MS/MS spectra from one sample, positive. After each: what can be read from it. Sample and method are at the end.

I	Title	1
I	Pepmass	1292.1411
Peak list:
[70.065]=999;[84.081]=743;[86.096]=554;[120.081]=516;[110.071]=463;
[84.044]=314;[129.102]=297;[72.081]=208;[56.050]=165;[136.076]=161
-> By mass alone: 136.076 C8H10NO+, 129.102 C6H13N2O+, 120.081 C8H10N+, 110.071 C5H8N3+, 86.096 C5H12N+, 84.081 C5H10N+, 84.044 C4H6NO+, 72.081 C4H10N+, 70.065 C4H8N+, 56.050 C3H6N+. Commonly read as 136.076 (tyrosine immonium), 120.081 (phenylalanine immonium), 110.071 (histidine immonium), though other structures fit. RT 4.9 min.

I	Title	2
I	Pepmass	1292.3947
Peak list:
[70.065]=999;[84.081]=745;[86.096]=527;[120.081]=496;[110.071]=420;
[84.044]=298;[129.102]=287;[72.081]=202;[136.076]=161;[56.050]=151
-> By mass alone: 136.076 C8H10NO+, 129.102 C6H13N2O+, 120.081 C8H10N+, 110.071 C5H8N3+, 86.096 C5H12N+, 84.081 C5H10N+, 84.044 C4H6NO+, 72.081 C4H10N+, 70.065 C4H8N+, 56.050 C3H6N+. Commonly read as 136.076 (tyrosine immonium), 120.081 (phenylalanine immonium), 110.071 (histidine immonium), though other structures fit. RT 4.9 min.

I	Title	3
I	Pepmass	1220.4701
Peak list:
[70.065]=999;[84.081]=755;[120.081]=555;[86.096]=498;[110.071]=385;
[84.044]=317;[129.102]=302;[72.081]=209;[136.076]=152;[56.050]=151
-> By mass alone: 136.076 C8H10NO+, 129.102 C6H13N2O+, 120.081 C8H10N+, 110.071 C5H8N3+, 86.096 C5H12N+, 84.081 C5H10N+, 84.044 C4H6NO+, 72.081 C4H10N+, 70.065 C4H8N+, 56.050 C3H6N+. Commonly read as 136.076 (tyrosine immonium), 120.081 (phenylalanine immonium), 110.071 (histidine immonium), though other structures fit. RT 4.9 min.

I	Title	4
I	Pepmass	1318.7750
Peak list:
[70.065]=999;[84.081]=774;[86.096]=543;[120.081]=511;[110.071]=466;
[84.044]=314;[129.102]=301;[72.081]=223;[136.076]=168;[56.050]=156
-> By mass alone: 136.076 C8H10NO+, 129.102 C6H13N2O+, 120.081 C8H10N+, 110.071 C5H8N3+, 86.096 C5H12N+, 84.081 C5H10N+, 84.044 C4H6NO+, 72.081 C4H10N+, 70.065 C4H8N+, 56.050 C3H6N+. Commonly read as 136.076 (tyrosine immonium), 120.081 (phenylalanine immonium), 110.071 (histidine immonium), though other structures fit. RT 4.9 min.

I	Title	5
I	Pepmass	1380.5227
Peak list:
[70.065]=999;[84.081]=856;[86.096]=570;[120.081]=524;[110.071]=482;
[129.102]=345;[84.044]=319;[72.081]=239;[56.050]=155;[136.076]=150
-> By mass alone: 136.076 C8H10NO+, 129.102 C6H13N2O+, 120.081 C8H10N+, 110.071 C5H8N3+, 86.096 C5H12N+, 84.081 C5H10N+, 84.044 C4H6NO+, 72.081 C4H10N+, 70.065 C4H8N+, 56.050 C3H6N+. Commonly read as 136.076 (tyrosine immonium), 120.081 (phenylalanine immonium), 110.071 (histidine immonium), though other structures fit. RT 4.9 min.

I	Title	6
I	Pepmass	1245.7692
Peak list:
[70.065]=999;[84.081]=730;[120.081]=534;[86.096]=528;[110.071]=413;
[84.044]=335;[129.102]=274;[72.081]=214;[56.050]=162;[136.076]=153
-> By mass alone: 136.076 C8H10NO+, 129.102 C6H13N2O+, 120.081 C8H10N+, 110.071 C5H8N3+, 86.096 C5H12N+, 84.081 C5H10N+, 84.044 C4H6NO+, 72.081 C4H10N+, 70.065 C4H8N+, 56.050 C3H6N+. Commonly read as 136.076 (tyrosine immonium), 120.081 (phenylalanine immonium), 110.071 (histidine immonium), though other structures fit. RT 4.9 min.

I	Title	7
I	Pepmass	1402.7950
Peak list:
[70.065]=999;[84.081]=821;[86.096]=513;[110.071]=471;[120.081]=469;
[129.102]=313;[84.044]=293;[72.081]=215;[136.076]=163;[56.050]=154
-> By mass alone: 136.076 C8H10NO+, 129.102 C6H13N2O+, 120.081 C8H10N+, 110.071 C5H8N3+, 86.096 C5H12N+, 84.081 C5H10N+, 84.044 C4H6NO+, 72.081 C4H10N+, 70.065 C4H8N+, 56.050 C3H6N+. Commonly read as 136.076 (tyrosine immonium), 120.081 (phenylalanine immonium), 110.071 (histidine immonium), though other structures fit. RT 4.9 min.

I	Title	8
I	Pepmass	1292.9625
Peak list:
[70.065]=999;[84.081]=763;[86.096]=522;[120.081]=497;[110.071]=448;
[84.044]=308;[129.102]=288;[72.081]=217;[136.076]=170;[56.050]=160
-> By mass alone: 136.076 C8H10NO+, 129.102 C6H13N2O+, 120.081 C8H10N+, 110.071 C5H8N3+, 86.096 C5H12N+, 84.081 C5H10N+, 84.044 C4H6NO+, 72.081 C4H10N+, 70.065 C4H8N+, 56.050 C3H6N+. Commonly read as 136.076 (tyrosine immonium), 120.081 (phenylalanine immonium), 110.071 (histidine immonium), though other structures fit. RT 4.9 min.

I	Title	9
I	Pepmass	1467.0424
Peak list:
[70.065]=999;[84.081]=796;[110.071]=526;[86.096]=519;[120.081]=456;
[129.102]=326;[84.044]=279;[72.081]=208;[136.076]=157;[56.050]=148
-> By mass alone: 136.076 C8H10NO+, 129.102 C6H13N2O+, 120.081 C8H10N+, 110.071 C5H8N3+, 86.096 C5H12N+, 84.081 C5H10N+, 84.044 C4H6NO+, 72.081 C4H10N+, 70.065 C4H8N+, 56.050 C3H6N+. Commonly read as 136.076 (tyrosine immonium), 120.081 (phenylalanine immonium), 110.071 (histidine immonium), though other structures fit. RT 5.0 min.

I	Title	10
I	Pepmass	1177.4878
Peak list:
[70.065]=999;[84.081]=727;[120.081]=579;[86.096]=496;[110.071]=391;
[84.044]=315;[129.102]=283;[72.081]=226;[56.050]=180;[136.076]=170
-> By mass alone: 136.076 C8H10NO+, 129.102 C6H13N2O+, 120.081 C8H10N+, 110.071 C5H8N3+, 86.096 C5H12N+, 84.081 C5H10N+, 84.044 C4H6NO+, 72.081 C4H10N+, 70.065 C4H8N+, 56.050 C3H6N+. Commonly read as 136.076 (tyrosine immonium), 120.081 (phenylalanine immonium), 110.071 (histidine immonium), though other structures fit. RT 4.9 min.

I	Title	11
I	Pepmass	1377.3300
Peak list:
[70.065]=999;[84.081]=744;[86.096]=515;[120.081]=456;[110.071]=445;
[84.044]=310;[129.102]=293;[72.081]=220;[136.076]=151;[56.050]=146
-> By mass alone: 136.076 C8H10NO+, 129.102 C6H13N2O+, 120.081 C8H10N+, 110.071 C5H8N3+, 86.096 C5H12N+, 84.081 C5H10N+, 84.044 C4H6NO+, 72.081 C4H10N+, 70.065 C4H8N+, 56.050 C3H6N+. Commonly read as 136.076 (tyrosine immonium), 120.081 (phenylalanine immonium), 110.071 (histidine immonium), though other structures fit. RT 4.9 min.

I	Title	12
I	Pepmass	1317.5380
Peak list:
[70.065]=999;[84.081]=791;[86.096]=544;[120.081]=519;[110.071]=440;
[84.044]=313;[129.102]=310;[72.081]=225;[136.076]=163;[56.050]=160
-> By mass alone: 136.076 C8H10NO+, 129.102 C6H13N2O+, 120.081 C8H10N+, 110.071 C5H8N3+, 86.096 C5H12N+, 84.081 C5H10N+, 84.044 C4H6NO+, 72.081 C4H10N+, 70.065 C4H8N+, 56.050 C3H6N+. Commonly read as 136.076 (tyrosine immonium), 120.081 (phenylalanine immonium), 110.071 (histidine immonium), though other structures fit. RT 4.9 min.

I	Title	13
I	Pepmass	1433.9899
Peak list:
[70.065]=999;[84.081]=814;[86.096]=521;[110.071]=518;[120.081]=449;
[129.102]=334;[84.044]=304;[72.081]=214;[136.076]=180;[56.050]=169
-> By mass alone: 136.076 C8H10NO+, 129.102 C6H13N2O+, 120.081 C8H10N+, 110.071 C5H8N3+, 86.096 C5H12N+, 84.081 C5H10N+, 84.044 C4H6NO+, 72.081 C4H10N+, 70.065 C4H8N+, 56.050 C3H6N+. Commonly read as 136.076 (tyrosine immonium), 120.081 (phenylalanine immonium), 110.071 (histidine immonium), though other structures fit. RT 4.9 min.

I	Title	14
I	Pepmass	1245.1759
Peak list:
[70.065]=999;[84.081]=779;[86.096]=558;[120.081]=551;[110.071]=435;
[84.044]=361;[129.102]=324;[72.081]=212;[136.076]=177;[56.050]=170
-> By mass alone: 136.076 C8H10NO+, 129.102 C6H13N2O+, 120.081 C8H10N+, 110.071 C5H8N3+, 86.096 C5H12N+, 84.081 C5H10N+, 84.044 C4H6NO+, 72.081 C4H10N+, 70.065 C4H8N+, 56.050 C3H6N+. Commonly read as 136.076 (tyrosine immonium), 120.081 (phenylalanine immonium), 110.071 (histidine immonium), though other structures fit. RT 4.9 min.

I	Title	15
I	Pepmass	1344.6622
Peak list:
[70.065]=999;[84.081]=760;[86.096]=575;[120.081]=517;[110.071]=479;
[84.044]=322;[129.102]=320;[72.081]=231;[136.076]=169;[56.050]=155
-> By mass alone: 136.076 C8H10NO+, 129.102 C6H13N2O+, 120.081 C8H10N+, 110.071 C5H8N3+, 86.096 C5H12N+, 84.081 C5H10N+, 84.044 C4H6NO+, 72.081 C4H10N+, 70.065 C4H8N+, 56.050 C3H6N+. Commonly read as 136.076 (tyrosine immonium), 120.081 (phenylalanine immonium), 110.071 (histidine immonium), though other structures fit. RT 4.9 min.

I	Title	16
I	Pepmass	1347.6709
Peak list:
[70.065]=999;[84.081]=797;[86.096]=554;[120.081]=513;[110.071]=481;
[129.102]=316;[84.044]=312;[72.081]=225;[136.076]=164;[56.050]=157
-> By mass alone: 136.076 C8H10NO+, 129.102 C6H13N2O+, 120.081 C8H10N+, 110.071 C5H8N3+, 86.096 C5H12N+, 84.081 C5H10N+, 84.044 C4H6NO+, 72.081 C4H10N+, 70.065 C4H8N+, 56.050 C3H6N+. Commonly read as 136.076 (tyrosine immonium), 120.081 (phenylalanine immonium), 110.071 (histidine immonium), though other structures fit. RT 4.9 min.

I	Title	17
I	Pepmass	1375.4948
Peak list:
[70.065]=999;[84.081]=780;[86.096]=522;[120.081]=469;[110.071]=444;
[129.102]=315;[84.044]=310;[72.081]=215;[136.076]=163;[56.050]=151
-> By mass alone: 136.076 C8H10NO+, 129.102 C6H13N2O+, 120.081 C8H10N+, 110.071 C5H8N3+, 86.096 C5H12N+, 84.081 C5H10N+, 84.044 C4H6NO+, 72.081 C4H10N+, 70.065 C4H8N+, 56.050 C3H6N+. Commonly read as 136.076 (tyrosine immonium), 120.081 (phenylalanine immonium), 110.071 (histidine immonium), though other structures fit. RT 4.9 min.

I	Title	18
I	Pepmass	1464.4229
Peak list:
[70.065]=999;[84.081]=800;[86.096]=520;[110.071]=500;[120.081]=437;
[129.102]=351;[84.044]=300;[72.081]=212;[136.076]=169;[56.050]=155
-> By mass alone: 136.076 C8H10NO+, 129.102 C6H13N2O+, 120.081 C8H10N+, 110.071 C5H8N3+, 86.096 C5H12N+, 84.081 C5H10N+, 84.044 C4H6NO+, 72.081 C4H10N+, 70.065 C4H8N+, 56.050 C3H6N+. Commonly read as 136.076 (tyrosine immonium), 120.081 (phenylalanine immonium), 110.071 (histidine immonium), though other structures fit. RT 4.9 min.

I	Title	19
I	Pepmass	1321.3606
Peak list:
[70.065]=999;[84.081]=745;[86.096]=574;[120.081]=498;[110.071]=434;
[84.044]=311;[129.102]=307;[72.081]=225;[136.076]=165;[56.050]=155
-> By mass alone: 136.076 C8H10NO+, 129.102 C6H13N2O+, 120.081 C8H10N+, 110.071 C5H8N3+, 86.096 C5H12N+, 84.081 C5H10N+, 84.044 C4H6NO+, 72.081 C4H10N+, 70.065 C4H8N+, 56.050 C3H6N+. Commonly read as 136.076 (tyrosine immonium), 120.081 (phenylalanine immonium), 110.071 (histidine immonium), though other structures fit. RT 4.9 min.

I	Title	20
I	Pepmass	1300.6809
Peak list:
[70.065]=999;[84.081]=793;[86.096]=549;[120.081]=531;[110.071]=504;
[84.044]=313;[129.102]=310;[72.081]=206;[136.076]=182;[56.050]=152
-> By mass alone: 136.076 C8H10NO+, 129.102 C6H13N2O+, 120.081 C8H10N+, 110.071 C5H8N3+, 86.096 C5H12N+, 84.081 C5H10N+, 84.044 C4H6NO+, 72.081 C4H10N+, 70.065 C4H8N+, 56.050 C3H6N+. Commonly read as 136.076 (tyrosine immonium), 120.081 (phenylalanine immonium), 110.071 (histidine immonium), though other structures fit. RT 4.9 min.

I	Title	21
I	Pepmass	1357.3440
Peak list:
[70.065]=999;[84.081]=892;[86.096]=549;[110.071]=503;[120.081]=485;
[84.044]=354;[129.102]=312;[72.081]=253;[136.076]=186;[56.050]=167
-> By mass alone: 136.076 C8H10NO+, 129.102 C6H13N2O+, 120.081 C8H10N+, 110.071 C5H8N3+, 86.096 C5H12N+, 84.081 C5H10N+, 84.044 C4H6NO+, 72.081 C4H10N+, 70.065 C4H8N+, 56.050 C3H6N+. Commonly read as 136.076 (tyrosine immonium), 120.081 (phenylalanine immonium), 110.071 (histidine immonium), though other structures fit. RT 4.9 min.

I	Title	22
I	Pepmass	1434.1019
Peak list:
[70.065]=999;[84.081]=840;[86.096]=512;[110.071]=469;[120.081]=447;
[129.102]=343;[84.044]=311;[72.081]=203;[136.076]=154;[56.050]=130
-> By mass alone: 136.076 C8H10NO+, 129.102 C6H13N2O+, 120.081 C8H10N+, 110.071 C5H8N3+, 86.096 C5H12N+, 84.081 C5H10N+, 84.044 C4H6NO+, 72.081 C4H10N+, 70.065 C4H8N+, 56.050 C3H6N+. Commonly read as 136.076 (tyrosine immonium), 120.081 (phenylalanine immonium), 110.071 (histidine immonium), though other structures fit. RT 4.9 min.

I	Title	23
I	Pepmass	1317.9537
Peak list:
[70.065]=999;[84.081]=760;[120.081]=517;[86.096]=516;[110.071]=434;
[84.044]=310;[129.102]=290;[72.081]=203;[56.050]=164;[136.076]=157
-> By mass alone: 136.076 C8H10NO+, 129.102 C6H13N2O+, 120.081 C8H10N+, 110.071 C5H8N3+, 86.096 C5H12N+, 84.081 C5H10N+, 84.044 C4H6NO+, 72.081 C4H10N+, 70.065 C4H8N+, 56.050 C3H6N+. Commonly read as 136.076 (tyrosine immonium), 120.081 (phenylalanine immonium), 110.071 (histidine immonium), though other structures fit. RT 4.9 min.

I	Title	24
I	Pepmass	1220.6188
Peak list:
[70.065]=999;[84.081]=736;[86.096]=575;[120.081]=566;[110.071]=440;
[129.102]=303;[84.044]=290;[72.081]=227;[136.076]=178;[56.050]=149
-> By mass alone: 136.076 C8H10NO+, 129.102 C6H13N2O+, 120.081 C8H10N+, 110.071 C5H8N3+, 86.096 C5H12N+, 84.081 C5H10N+, 84.044 C4H6NO+, 72.081 C4H10N+, 70.065 C4H8N+, 56.050 C3H6N+. Commonly read as 136.076 (tyrosine immonium), 120.081 (phenylalanine immonium), 110.071 (histidine immonium), though other structures fit. RT 4.9 min.

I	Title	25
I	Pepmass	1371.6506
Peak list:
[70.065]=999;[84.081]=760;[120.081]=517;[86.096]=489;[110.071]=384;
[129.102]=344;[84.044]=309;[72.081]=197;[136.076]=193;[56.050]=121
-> By mass alone: 136.076 C8H10NO+, 129.102 C6H13N2O+, 120.081 C8H10N+, 110.071 C5H8N3+, 86.096 C5H12N+, 84.081 C5H10N+, 84.044 C4H6NO+, 72.081 C4H10N+, 70.065 C4H8N+, 56.050 C3H6N+. Commonly read as 136.076 (tyrosine immonium), 120.081 (phenylalanine immonium), 110.071 (histidine immonium), though other structures fit. RT 4.9 min.

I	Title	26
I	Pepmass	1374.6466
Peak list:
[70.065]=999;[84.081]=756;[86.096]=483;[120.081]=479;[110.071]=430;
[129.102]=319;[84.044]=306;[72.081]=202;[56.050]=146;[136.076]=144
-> By mass alone: 136.076 C8H10NO+, 129.102 C6H13N2O+, 120.081 C8H10N+, 110.071 C5H8N3+, 86.096 C5H12N+, 84.081 C5H10N+, 84.044 C4H6NO+, 72.081 C4H10N+, 70.065 C4H8N+, 56.050 C3H6N+. Commonly read as 120.081 (phenylalanine immonium), 110.071 (histidine immonium), 86.096 (leucine or isoleucine immonium), though other structures fit. RT 4.9 min.

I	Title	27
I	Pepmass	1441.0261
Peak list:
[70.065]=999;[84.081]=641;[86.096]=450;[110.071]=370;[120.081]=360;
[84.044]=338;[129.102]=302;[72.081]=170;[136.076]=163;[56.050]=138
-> By mass alone: 136.076 C8H10NO+, 129.102 C6H13N2O+, 120.081 C8H10N+, 110.071 C5H8N3+, 86.096 C5H12N+, 84.081 C5H10N+, 84.044 C4H6NO+, 72.081 C4H10N+, 70.065 C4H8N+, 56.050 C3H6N+. Commonly read as 136.076 (tyrosine immonium), 120.081 (phenylalanine immonium), 110.071 (histidine immonium), though other structures fit. RT 5.0 min.

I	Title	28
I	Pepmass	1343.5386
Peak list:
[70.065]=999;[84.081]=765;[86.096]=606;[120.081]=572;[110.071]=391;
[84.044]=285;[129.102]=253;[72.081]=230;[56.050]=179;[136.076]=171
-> By mass alone: 136.076 C8H10NO+, 129.102 C6H13N2O+, 120.081 C8H10N+, 110.071 C5H8N3+, 86.096 C5H12N+, 84.081 C5H10N+, 84.044 C4H6NO+, 72.081 C4H10N+, 70.065 C4H8N+, 56.050 C3H6N+. Commonly read as 136.076 (tyrosine immonium), 120.081 (phenylalanine immonium), 110.071 (histidine immonium), though other structures fit. RT 4.9 min.

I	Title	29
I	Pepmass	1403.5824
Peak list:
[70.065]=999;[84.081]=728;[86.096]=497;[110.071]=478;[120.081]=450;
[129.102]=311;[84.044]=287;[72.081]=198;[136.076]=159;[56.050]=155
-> By mass alone: 136.076 C8H10NO+, 129.102 C6H13N2O+, 120.081 C8H10N+, 110.071 C5H8N3+, 86.096 C5H12N+, 84.081 C5H10N+, 84.044 C4H6NO+, 72.081 C4H10N+, 70.065 C4H8N+, 56.050 C3H6N+. Commonly read as 136.076 (tyrosine immonium), 120.081 (phenylalanine immonium), 110.071 (histidine immonium), though other structures fit. RT 4.9 min.

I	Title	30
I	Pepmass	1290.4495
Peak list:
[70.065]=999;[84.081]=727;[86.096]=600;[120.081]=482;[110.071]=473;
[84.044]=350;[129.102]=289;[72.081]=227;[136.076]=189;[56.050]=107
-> By mass alone: 136.076 C8H10NO+, 129.102 C6H13N2O+, 120.081 C8H10N+, 110.071 C5H8N3+, 86.096 C5H12N+, 84.081 C5H10N+, 84.044 C4H6NO+, 72.081 C4H10N+, 70.065 C4H8N+, 56.050 C3H6N+. Commonly read as 136.076 (tyrosine immonium), 120.081 (phenylalanine immonium), 110.071 (histidine immonium), though other structures fit. RT 4.9 min.

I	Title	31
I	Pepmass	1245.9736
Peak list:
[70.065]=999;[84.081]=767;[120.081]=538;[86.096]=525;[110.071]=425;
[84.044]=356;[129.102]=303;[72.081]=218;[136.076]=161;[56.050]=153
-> By mass alone: 136.076 C8H10NO+, 129.102 C6H13N2O+, 120.081 C8H10N+, 110.071 C5H8N3+, 86.096 C5H12N+, 84.081 C5H10N+, 84.044 C4H6NO+, 72.081 C4H10N+, 70.065 C4H8N+, 56.050 C3H6N+. Commonly read as 136.076 (tyrosine immonium), 120.081 (phenylalanine immonium), 110.071 (histidine immonium), though other structures fit. RT 5.0 min.

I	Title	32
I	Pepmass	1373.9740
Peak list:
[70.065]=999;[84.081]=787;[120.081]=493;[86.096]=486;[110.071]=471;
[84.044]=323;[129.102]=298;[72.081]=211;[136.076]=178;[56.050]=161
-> By mass alone: 136.076 C8H10NO+, 129.102 C6H13N2O+, 120.081 C8H10N+, 110.071 C5H8N3+, 86.096 C5H12N+, 84.081 C5H10N+, 84.044 C4H6NO+, 72.081 C4H10N+, 70.065 C4H8N+, 56.050 C3H6N+. Commonly read as 136.076 (tyrosine immonium), 120.081 (phenylalanine immonium), 110.071 (histidine immonium), though other structures fit. RT 4.9 min.

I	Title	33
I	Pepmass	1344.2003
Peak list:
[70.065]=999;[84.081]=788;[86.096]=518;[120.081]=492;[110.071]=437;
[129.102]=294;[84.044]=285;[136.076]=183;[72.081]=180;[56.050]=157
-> By mass alone: 136.076 C8H10NO+, 129.102 C6H13N2O+, 120.081 C8H10N+, 110.071 C5H8N3+, 86.096 C5H12N+, 84.081 C5H10N+, 84.044 C4H6NO+, 72.081 C4H10N+, 70.065 C4H8N+, 56.050 C3H6N+. Commonly read as 136.076 (tyrosine immonium), 120.081 (phenylalanine immonium), 110.071 (histidine immonium), though other structures fit. RT 4.9 min.

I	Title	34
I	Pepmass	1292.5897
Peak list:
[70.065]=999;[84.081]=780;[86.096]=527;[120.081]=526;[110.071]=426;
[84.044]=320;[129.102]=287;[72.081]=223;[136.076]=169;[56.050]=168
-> By mass alone: 136.076 C8H10NO+, 129.102 C6H13N2O+, 120.081 C8H10N+, 110.071 C5H8N3+, 86.096 C5H12N+, 84.081 C5H10N+, 84.044 C4H6NO+, 72.081 C4H10N+, 70.065 C4H8N+, 56.050 C3H6N+. Commonly read as 136.076 (tyrosine immonium), 120.081 (phenylalanine immonium), 110.071 (histidine immonium), though other structures fit. RT 5.0 min.

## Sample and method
Sample origin: Mus musculus
Acquired on: Q Exactive
Study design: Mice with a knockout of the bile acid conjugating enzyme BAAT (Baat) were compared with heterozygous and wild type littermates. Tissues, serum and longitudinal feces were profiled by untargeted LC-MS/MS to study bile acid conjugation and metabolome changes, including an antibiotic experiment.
Extract: 70% methanol
Material: blood serum
Title: BAAT knockout mouse metabolome
Repository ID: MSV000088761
